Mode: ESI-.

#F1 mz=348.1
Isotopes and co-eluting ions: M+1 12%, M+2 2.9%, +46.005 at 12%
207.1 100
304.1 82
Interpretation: [M-H]- of C16H19N3O4S; a weak lead is Ampicillin, CC1(C)SC2C(NC(=O)C(N)c3ccccc3)C(=O)N2C1C(=O)O or something close to it. Confidence 0.64. Elutes at 1816 s. Energy setting: 35.
Ranked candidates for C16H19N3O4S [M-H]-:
0.40 Ampicillin, CC1(C)SC2C(NC(=O)C(N)c3ccccc3)C(=O)N2C1C(=O)O
0.06 Penicillin T, CC1(C)SC2C(NC(=O)Cc3ccc(N)cc3)C(=O)N2C1C(=O)O
0.54 other

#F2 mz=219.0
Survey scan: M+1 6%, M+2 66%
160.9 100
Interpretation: Ion formula probably C8H5Cl2O3-. Elutes at 1818 s. Energy setting: 35.

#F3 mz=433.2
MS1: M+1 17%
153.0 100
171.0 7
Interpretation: Ion formula probably C21H38O7P-. A better scan would help confirm this. Elutes at 1819 s. Energy setting: 35.

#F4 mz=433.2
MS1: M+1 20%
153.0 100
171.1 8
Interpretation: Ion formula probably C21H38O7P-. A better scan would help confirm this. Elutes at 1814 s. Energy setting: 35.

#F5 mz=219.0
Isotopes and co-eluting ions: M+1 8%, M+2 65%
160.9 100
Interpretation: Ion formula probably C8H5Cl2O3-. Elutes at 1815 s. Energy setting: 35.

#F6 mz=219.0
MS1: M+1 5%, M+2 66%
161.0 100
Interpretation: Composition C8H5Cl2O3-; not identified further. A better scan would help confirm this. Elutes at 1817 s. Energy setting: 35.

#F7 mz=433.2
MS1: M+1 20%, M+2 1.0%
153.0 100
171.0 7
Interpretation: Ion formula probably C21H38O7P-. A better scan would help confirm this. Elutes at 1816 s. Energy setting: 35.

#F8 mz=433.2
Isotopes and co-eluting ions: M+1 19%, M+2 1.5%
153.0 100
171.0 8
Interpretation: A weak lead: LPA 18:2, C21H39O7P, [M-H]-. A better scan would help confirm this. Confidence 0.67. Elutes at 1818 s. Energy setting: 35.

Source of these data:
Listed for the study as a whole: Jatropha curcas, blank sample
Mass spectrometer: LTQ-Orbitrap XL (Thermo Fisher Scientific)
This injection: dev stage: stage 2; organism: Jatropha curcas; isolate: KDRI2022_SE15_JC0002
Project: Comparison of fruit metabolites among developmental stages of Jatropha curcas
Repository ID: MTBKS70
